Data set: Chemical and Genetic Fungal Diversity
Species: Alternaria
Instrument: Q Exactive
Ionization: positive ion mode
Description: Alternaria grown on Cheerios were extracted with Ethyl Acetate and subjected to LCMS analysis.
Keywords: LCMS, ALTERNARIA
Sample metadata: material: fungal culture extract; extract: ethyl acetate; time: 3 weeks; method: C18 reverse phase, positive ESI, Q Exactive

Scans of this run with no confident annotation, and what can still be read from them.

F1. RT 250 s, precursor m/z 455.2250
ms2 = [(306.1414, 26, "C13H21N3NaO4+"), (313.1624, 125, "C15H22N4NaO2+"), (321.1885, 58, "C14H26N4NaO3+"), (331.1729, 175, "C15H24N4NaO3+"), (349.1833, 414, "C15H26N4NaO4+"), (350.1865, 41), (455.2250, 999, "C22H32N4NaO5+ precursor")]
Call: Tentatively CC(C)CC1NC(=O)C(C)N(C)C(=O)CNC(=O)C(C(O)c2ccccc2)N(C)C1=O or a related isomer (C22H32N4O5, [M+Na]+). Confidence 0.52.
Structure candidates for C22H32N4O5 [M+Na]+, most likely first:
- CC(C)CC1NC(=O)C(C)N(C)C(=O)CNC(=O)C(C(O)c2ccccc2)N(C)C1=O (0.52)
- not listed (0.48)

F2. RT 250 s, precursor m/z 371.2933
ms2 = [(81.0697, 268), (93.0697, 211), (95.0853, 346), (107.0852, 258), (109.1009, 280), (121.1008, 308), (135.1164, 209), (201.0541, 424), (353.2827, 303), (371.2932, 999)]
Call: Neutral losses: H2O to 353.2827. By mass alone: 135.1164 C10H15+, 109.1009 C8H13+, 107.0852 C8H11+, 95.0853 C7H11+, 93.0697 C7H9+, 81.0697 C6H9+. No confident formula. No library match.

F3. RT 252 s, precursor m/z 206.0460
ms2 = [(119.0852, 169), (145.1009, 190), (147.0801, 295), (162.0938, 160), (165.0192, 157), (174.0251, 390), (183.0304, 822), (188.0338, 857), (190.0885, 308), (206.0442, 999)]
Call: Probably not a sample metabolite as such: calcium adduct ion, CaC7H13NO2Na+. Confidence 0.57.
